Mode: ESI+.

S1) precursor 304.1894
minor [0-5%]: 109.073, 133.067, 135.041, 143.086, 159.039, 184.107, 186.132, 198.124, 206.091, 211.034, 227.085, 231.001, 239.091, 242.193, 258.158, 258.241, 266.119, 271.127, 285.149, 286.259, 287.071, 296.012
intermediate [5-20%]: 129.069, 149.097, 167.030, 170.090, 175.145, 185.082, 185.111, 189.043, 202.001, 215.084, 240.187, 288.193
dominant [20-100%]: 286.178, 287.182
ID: Neutral losses: H2O to 286.178. Candidate ion formulas, none certain: C18H26NO3+ (44% of fragment height). The first would be C18H25NO3 as [M+H]+. Assuming C18H26NO3+: peaks explained: 286.178 C18H24NO2+, 149.097 C10H13O+, 143.086 C11H11+, 129.069 C10H9+. Retention 3.3 min.

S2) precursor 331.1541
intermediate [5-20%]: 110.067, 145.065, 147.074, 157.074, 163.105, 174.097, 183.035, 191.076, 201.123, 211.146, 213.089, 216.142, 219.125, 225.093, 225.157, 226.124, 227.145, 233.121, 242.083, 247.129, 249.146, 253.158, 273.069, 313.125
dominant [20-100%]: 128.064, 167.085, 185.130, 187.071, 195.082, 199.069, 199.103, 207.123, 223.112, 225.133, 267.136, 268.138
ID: Likely formula C19H22O5 ([M+H]+, ion C19H23O5+). Some main peaks are unassigned, so the spectrum may be mixed. Retention 3.6 min.

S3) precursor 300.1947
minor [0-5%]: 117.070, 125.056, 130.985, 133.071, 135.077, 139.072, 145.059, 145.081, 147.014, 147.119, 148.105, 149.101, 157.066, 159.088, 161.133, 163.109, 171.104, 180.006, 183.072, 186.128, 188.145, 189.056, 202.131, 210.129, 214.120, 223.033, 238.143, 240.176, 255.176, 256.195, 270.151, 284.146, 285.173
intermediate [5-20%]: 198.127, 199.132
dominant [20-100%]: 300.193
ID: Fragments with one fitting formula: 161.133 C12H17+, 117.070 C9H9+. Retention 3.7 min.

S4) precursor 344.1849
minor [0-5%]: 105.092, 109.022, 135.076, 156.098, 184.081, 197.089, 201.152, 202.075, 208.086, 209.132, 211.060, 213.091, 216.108, 253.206, 271.167 [C18H23O2+ loss of C2H3NO2], 327.150
intermediate [5-20%]: 95.081, 131.088, 143.085 [C11H11+], 147.071, 167.108 [C10H15O2+], 173.099, 176.068, 218.000, 235.142, 238.138, 239.120, 251.142 [C18H19O+ loss of C2H7NO3], 254.157, 282.162, 300.167, 301.179 [C19H25O3+ loss of HNCO], 327.178
dominant [20-100%]: 145.065 [C10H9O+], 253.162, 299.166 [C19H23O3+ loss of CH3NO]
ID: Best ion formula, uncertain: C20H26NO4+. Retention 4.2 min.

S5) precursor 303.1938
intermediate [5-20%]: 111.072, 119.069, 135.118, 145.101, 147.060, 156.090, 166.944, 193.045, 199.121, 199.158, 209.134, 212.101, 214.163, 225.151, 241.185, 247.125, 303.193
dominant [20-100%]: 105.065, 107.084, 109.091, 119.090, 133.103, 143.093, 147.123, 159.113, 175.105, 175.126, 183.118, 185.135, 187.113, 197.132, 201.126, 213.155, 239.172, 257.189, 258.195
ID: Best ion formula, uncertain: C19H27O3+. Some main peaks are unassigned, so the spectrum may be mixed. Retention 4.2 min.

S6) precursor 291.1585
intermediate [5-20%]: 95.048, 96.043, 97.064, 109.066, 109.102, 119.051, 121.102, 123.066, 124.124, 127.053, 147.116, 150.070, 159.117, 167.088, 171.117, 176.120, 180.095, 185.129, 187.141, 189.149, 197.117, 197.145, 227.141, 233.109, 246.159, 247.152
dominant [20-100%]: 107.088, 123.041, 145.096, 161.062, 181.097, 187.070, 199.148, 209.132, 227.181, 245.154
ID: Likely formula C17H22O4 ([M+H]+, ion C17H23O4+). Some main peaks are unassigned, so the spectrum may be mixed. Retention 4.3 min.

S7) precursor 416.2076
minor [0-5%]: 118.074, 133.101, 137.093, 150.128, 151.077, 151.112, 155.101, 167.121, 199.068, 200.140, 207.092, 209.129, 223.088, 235.137, 236.134, 239.168, 245.084, 251.103, 253.109, 345.086, 359.159, 413.232
intermediate [5-20%]: 109.068, 145.098, 146.066, 147.076, 181.093, 183.092, 253.159 [C18H21O+], 281.150, 295.206 [C21H27O+], 300.160 [C18H22NO3+], 327.160 [C20H23O4+ loss of C3H7NO2], 375.206
dominant [20-100%]: 145.063, 299.162 [C19H23O3+]
ID: Best ion formula, uncertain: C23H30NO6+. Retention 4.5 min.

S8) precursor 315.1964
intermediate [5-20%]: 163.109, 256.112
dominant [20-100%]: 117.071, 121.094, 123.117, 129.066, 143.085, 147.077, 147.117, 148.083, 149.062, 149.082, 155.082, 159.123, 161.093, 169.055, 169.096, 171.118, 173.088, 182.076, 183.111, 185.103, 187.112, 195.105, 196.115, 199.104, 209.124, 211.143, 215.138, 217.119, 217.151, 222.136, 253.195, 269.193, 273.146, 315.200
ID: Fragments with one fitting formula: 159.123 C6H15N4O+, 147.117 C11H15+, 123.117 C9H15+, 117.071 C9H9+. Retention 4.5 min.

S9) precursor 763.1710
intermediate [5-20%]: 109.098, 119.091, 137.060 [C8H9O2+], 148.047, 157.099, 159.108, 165.048, 169.030, 174.136, 202.985, 231.176 [C16H23O+], 239.059, 280.102, 285.179, 307.066 [C11H15O10+], 314.071, 317.192, 356.163, 361.033, 371.199, 384.169, 464.197, 469.049 [C15H17O17+], 478.197, 535.324, 601.062, 615.028, 615.068, 622.020, 699.405
dominant [20-100%]: 147.042 [C7H8NaO2+], 149.020 [C6H6NaO3+], 309.033, 313.069, 477.111, 478.120
ID: Best ion formula, uncertain: C32H36NaO20+. Retention 4.7 min.

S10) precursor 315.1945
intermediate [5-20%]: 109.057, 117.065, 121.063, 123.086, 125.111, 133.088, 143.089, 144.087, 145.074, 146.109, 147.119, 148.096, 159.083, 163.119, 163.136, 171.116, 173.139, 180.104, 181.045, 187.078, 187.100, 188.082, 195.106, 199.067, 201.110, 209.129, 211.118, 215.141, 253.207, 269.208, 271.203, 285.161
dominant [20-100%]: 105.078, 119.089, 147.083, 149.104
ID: Best ion formula, uncertain: C20H27O3+. Some main peaks are unassigned, so the spectrum may be mixed. Retention 4.8 min.

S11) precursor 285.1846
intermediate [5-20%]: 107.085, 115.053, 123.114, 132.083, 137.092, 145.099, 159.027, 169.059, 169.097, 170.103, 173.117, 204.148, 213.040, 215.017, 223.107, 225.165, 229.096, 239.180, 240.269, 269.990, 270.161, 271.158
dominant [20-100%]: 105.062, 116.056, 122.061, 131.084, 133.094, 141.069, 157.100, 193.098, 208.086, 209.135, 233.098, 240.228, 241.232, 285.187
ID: Composition C19H25O2+; not identified further. Some main peaks are unassigned, so the spectrum may be mixed. Retention 4.9 min.

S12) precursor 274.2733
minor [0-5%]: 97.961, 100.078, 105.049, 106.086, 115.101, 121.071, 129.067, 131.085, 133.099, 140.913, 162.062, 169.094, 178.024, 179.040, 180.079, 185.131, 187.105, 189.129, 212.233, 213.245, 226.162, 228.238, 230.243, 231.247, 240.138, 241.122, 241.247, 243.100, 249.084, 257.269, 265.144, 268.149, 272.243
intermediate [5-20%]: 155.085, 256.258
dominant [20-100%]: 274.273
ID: Best ion formula, uncertain: C16H36NO2+. Retention 4.9 min.

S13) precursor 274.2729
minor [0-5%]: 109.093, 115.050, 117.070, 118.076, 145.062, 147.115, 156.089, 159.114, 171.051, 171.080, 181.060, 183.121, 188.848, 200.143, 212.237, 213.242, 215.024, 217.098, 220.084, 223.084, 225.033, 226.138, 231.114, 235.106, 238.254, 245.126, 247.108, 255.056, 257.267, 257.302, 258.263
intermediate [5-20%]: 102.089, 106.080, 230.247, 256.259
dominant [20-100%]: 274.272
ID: Best ion formula, uncertain: C16H36NO2+. Retention 5.0 min.

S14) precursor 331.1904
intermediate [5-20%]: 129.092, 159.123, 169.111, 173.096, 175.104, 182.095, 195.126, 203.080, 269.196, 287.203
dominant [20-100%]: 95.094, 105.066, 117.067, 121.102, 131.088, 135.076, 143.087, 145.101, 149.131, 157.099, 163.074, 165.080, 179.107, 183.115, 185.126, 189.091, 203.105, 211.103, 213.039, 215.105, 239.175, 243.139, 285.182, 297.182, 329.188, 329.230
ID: Likely formula C20H26O4 ([M+H]+, ion C20H27O4+). Some main peaks are unassigned, so the spectrum may be mixed. Retention 5.1 min.

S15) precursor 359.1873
intermediate [5-20%]: 105.064, 145.061, 145.096, 147.073, 155.083, 159.081 [C11H11O+], 169.098, 171.117 [C13H15+], 177.058, 182.110, 183.080 [C13H11O+], 189.128 [C13H17O+], 191.107 [C12H15O2+], 214.085, 217.098, 223.152, 225.192, 232.106, 235.149 [C18H19+], 239.148, 240.142, 240.234, 243.104, 254.164, 267.084, 281.150, 285.149 [C18H21O3+ loss of C3H6O2], 313.186, 357.195
dominant [20-100%]: 157.096, 175.076 [C11H11O2+], 191.069 [C11H11O3+], 231.101 [C14H15O3+], 253.158 [C18H21O+], 299.167, 359.189 [precursor]
ID: Best ion formula, uncertain: C21H27O5+. Retention 5.2 min.

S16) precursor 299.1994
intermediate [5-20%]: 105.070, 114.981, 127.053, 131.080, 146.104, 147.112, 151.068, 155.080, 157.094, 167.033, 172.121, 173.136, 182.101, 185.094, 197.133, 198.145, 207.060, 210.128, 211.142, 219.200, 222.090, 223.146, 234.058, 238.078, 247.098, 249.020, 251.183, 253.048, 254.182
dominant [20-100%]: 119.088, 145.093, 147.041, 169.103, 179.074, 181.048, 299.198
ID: Best ion formula, uncertain: C20H27O2+. Possibly formed in the source. Some main peaks are unassigned, so the spectrum may be mixed. Retention 5.4 min.

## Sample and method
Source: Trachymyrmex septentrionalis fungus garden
Acquired on: maXis
Study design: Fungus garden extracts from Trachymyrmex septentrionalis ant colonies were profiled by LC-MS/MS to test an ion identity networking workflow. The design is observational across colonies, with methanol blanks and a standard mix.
Extract: dichloromethane-methanol 2:1
Method: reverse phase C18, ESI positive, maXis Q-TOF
Latitude and longitude as deposited: 34.92 N, 79.35 W
Material: fungus garden
Study: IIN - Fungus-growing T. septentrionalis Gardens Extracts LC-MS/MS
Keywords: Trachymyrmex septentrionalis, Fungus-growing ants
